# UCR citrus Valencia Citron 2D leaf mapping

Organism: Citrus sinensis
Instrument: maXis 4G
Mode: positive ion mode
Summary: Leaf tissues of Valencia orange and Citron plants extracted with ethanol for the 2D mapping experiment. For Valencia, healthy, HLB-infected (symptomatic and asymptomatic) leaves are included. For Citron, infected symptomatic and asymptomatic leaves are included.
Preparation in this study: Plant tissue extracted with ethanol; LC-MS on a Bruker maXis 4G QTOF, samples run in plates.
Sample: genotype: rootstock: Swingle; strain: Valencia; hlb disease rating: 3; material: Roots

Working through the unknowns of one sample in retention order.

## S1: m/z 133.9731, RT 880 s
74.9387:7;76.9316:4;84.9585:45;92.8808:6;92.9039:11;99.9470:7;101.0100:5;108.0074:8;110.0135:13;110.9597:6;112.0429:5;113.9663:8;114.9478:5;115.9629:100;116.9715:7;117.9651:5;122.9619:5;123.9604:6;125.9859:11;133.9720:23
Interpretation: Reads as inorganic or metal-containing ion. This scan alone may not settle the call. Estimated probability 0.66.

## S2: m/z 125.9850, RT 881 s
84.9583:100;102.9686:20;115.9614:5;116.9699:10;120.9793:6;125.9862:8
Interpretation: Probably not a sample metabolite as such: calcium adduct ion, CaC3H4NO2+. Estimated probability 0.89.

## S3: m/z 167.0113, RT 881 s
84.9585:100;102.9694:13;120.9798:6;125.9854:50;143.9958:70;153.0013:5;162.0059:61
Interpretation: Reads as inorganic or metal-containing ion. Estimated probability 0.80.

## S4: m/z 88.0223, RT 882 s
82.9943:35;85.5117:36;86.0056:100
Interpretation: Composition C3H6NS+; not identified further. This scan alone may not settle the call.

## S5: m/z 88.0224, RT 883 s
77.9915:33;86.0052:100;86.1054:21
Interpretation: Composition C3H6NS+; not identified further. This scan alone may not settle the call.

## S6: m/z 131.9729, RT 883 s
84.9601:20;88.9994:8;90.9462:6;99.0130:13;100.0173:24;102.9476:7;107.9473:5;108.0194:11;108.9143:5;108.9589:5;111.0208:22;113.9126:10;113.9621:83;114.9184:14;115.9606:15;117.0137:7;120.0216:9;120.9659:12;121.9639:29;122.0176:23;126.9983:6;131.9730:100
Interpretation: Probably not a sample metabolite as such: iron adduct ion, FeC2H6NO2+. This scan alone may not settle the call. Estimated probability 0.92.

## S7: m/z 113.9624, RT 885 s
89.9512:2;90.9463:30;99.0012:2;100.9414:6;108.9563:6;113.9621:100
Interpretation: Reads as inorganic or metal-containing ion. Estimated probability 0.80.

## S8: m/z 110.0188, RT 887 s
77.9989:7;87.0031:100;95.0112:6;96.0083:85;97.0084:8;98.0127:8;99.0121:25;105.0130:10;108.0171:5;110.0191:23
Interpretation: Probably not a sample metabolite as such: magnesium adduct ion, MgC2H7O2Na+. Estimated probability 0.81.

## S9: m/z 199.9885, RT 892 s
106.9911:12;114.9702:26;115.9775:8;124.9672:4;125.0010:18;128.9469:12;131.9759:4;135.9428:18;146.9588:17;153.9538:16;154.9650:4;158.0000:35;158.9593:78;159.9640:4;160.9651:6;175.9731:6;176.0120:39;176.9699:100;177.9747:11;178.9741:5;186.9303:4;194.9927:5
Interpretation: Reads as inorganic or metal-containing ion. Estimated probability 0.80.

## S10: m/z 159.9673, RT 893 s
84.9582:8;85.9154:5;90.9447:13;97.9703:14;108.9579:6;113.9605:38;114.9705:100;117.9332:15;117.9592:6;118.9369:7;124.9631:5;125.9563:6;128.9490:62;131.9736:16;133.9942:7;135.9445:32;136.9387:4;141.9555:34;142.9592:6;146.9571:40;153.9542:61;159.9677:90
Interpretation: Reads as inorganic or metal-containing ion. Estimated probability 0.80.

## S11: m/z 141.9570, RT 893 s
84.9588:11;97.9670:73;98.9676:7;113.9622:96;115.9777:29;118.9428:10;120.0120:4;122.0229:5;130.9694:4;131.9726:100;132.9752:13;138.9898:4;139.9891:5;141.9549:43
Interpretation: Reads as inorganic or metal-containing ion. Estimated probability 0.80.

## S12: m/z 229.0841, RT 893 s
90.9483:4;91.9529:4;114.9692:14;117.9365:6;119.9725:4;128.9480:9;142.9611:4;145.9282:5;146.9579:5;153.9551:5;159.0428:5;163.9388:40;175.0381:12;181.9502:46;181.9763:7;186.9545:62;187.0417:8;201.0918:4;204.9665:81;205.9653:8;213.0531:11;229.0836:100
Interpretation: C14H13O3+; most likely C14H12O3 as [M+H]+. No structure assigned. Some main peaks are unassigned, so the spectrum may be mixed.

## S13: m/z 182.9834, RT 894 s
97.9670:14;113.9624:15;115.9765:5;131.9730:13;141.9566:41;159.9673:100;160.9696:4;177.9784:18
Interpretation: Reads as inorganic or metal-containing ion. Estimated probability 0.80.

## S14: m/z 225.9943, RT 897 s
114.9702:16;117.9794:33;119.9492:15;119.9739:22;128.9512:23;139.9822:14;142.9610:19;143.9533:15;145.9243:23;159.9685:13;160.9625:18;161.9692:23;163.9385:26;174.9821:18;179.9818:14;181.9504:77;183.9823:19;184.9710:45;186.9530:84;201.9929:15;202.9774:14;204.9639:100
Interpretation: Reads as inorganic or metal-containing ion. This scan alone may not settle the call. Estimated probability 0.78.

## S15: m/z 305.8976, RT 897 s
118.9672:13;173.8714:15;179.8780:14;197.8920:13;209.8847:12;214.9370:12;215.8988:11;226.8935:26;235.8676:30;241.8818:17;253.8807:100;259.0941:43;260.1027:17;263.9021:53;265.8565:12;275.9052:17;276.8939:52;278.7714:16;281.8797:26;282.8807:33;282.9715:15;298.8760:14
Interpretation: Reads as inorganic or metal-containing ion. This scan alone may not settle the call. Estimated probability 0.67.

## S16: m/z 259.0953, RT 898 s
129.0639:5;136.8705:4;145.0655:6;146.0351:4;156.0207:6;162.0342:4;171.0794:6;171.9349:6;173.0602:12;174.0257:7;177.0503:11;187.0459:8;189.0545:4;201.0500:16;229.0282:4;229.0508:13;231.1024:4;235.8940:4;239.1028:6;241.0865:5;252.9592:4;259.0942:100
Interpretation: Ion formula probably C15H15O4+.

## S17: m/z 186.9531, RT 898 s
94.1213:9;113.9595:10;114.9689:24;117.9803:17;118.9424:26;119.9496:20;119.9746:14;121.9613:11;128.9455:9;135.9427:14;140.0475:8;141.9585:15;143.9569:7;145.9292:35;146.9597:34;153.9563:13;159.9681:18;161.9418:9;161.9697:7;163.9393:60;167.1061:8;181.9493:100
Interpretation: Reads as inorganic or metal-containing ion. This scan alone may not settle the call. Estimated probability 0.78.
